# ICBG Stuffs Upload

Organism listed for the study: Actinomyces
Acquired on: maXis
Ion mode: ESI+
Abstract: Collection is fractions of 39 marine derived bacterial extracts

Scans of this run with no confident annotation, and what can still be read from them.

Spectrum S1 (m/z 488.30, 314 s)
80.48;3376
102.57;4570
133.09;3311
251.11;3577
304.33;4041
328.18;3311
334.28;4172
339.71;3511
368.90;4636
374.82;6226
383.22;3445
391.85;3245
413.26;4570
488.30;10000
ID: Tentative composition C26H43NNaO6+. This ion alone may not settle the call.

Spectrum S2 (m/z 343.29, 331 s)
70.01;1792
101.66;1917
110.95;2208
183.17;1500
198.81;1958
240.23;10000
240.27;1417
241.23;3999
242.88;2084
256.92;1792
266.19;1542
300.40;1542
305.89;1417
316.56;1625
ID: Ion formula C19H39N2O3+; adduct and structure open. A better scan would help confirm this.

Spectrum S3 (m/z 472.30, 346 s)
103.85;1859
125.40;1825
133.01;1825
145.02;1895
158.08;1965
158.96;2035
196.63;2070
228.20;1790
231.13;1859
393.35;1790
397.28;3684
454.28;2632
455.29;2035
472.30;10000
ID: Tentative composition C26H43NNaO5+. This spectrum alone may not be enough to confirm it.

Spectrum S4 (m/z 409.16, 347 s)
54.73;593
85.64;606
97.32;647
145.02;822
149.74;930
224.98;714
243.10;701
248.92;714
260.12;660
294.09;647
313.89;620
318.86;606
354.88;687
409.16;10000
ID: Tentative composition C22H26NaO6+. This ion alone may not settle the call.

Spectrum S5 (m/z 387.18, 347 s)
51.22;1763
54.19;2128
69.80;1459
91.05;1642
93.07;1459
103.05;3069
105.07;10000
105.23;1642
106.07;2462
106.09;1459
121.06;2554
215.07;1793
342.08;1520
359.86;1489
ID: Tentative composition C22H27O6+. A better scan would help confirm this.

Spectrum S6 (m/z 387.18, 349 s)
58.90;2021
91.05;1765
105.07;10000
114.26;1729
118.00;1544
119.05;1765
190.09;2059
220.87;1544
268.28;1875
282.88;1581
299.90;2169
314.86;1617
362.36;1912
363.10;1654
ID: Tentative composition C22H27O6+. A better scan would help confirm this.

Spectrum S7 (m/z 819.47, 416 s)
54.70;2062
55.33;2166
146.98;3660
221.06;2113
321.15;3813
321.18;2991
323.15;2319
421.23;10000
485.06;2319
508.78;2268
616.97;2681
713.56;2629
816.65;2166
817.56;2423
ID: Tentative composition C36H78NaO14P2+. This ion alone may not settle the call.

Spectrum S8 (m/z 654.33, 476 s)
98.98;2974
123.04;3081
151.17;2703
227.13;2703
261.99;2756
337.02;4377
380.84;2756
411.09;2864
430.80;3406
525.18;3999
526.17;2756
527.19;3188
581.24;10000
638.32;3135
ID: Tentative composition C33H54NO8P2+. This spectrum alone may not be enough to confirm it.
